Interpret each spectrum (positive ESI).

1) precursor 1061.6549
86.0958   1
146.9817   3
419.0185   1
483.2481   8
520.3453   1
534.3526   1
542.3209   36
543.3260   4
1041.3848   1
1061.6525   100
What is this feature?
Tentative composition C52H100N2NaO14P2+.

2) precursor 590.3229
86.0962   22 [C5H12N+]
95.0854   1
104.1073   2
105.0701   1
146.9816   38 [C2H5NaO4P+]
385.2728   9 [C25H37O3+]
407.2549   27
408.2577   2
531.2477   100 [C27H41NaO7P+ (loss of C3H9N)]
532.2505   8
590.3212   61 [C30H50NNaO7P+ precursor]
Which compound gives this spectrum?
A weak lead: LPC 22:6, C30H50NO7P, [M+Na]+. (p = 0.64).

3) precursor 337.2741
55.0544   58 [C4H7+]
57.0336   50 [C3H5O+]
57.0699   15 [C4H9+]
67.0546   76 [C5H7+]
69.0699   69 [C5H9+]
79.0547   11 [C6H7+]
81.0698   100 [C6H9+]
83.0855   52 [C6H11+]
93.0696   23 [C7H9+]
95.0854   78 [C7H11+]
97.1008   23 [C7H13+]
105.0698   11 [C8H9+]
107.0853   15 [C8H11+]
109.1008   38 [C8H13+]
123.1163   20 [C9H15+]
133.1013   11 [C10H13+]
135.1166   11 [C10H15+]
337.2736   44 [C21H37O3+ precursor]
Which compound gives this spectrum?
Likely the lipid MG 18:2 (C21H38O4, [M+H-H2O]+). (p = 0.70).

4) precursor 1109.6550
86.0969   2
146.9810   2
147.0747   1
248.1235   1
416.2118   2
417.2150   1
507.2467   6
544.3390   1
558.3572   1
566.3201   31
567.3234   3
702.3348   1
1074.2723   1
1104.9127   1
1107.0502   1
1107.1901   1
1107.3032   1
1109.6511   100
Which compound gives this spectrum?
The ion is C56H100N2NaO14P2+. This ion alone may not settle the call.

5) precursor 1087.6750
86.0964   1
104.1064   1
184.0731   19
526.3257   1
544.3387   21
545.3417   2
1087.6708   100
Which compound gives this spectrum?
The ion is C56H101N2O14P2+.

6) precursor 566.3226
86.0964   17 [C5H12N+]
95.0852   1
104.1065   2
146.9815   46 [C2H5NaO4P+]
361.2728   7 [C23H37O3+]
383.2556   17
384.2578   1
507.2483   100 [C25H41NaO7P+ (loss of C3H9N)]
508.2512   8
566.3216   62 [C28H50NNaO7P+ precursor]
Annotation?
Likely the lipid LPC 20:4 (C28H50NO7P, [M+Na]+). (p = 0.86).

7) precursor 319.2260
43.0184   24 [C2H3O+]
45.0339   22 [C2H5O+]
57.0697   30 [C4H9+]
69.0698   25 [C5H9+]
81.0694   35 [C6H9+]
87.0437   100 [C4H7O2+]
91.0543   28 [C7H7+]
93.0703   28 [C7H9+]
97.0646   49 [C6H9O+]
105.0700   39 [C8H9+]
115.0389   53 [C5H7O3+]
119.0854   66 [C9H11+]
123.0797   26 [C8H11O+]
133.0995   26
149.0958   24 [C10H13O+]
161.0960   21 [C11H13O+]
177.0926   21
189.1629   81 [C14H21+]
Identity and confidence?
Ion C20H31O3+, likely [M+H]+ of C20H30O3; structure open. (p = 0.74).

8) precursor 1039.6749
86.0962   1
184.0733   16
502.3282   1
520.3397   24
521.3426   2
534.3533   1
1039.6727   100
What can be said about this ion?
Tentative composition C52H101N2O14P2+.

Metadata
Species: Homo sapiens
Acquired on: 6545 Q-TOF LC/MS
Dose: 50 uL injection
Title: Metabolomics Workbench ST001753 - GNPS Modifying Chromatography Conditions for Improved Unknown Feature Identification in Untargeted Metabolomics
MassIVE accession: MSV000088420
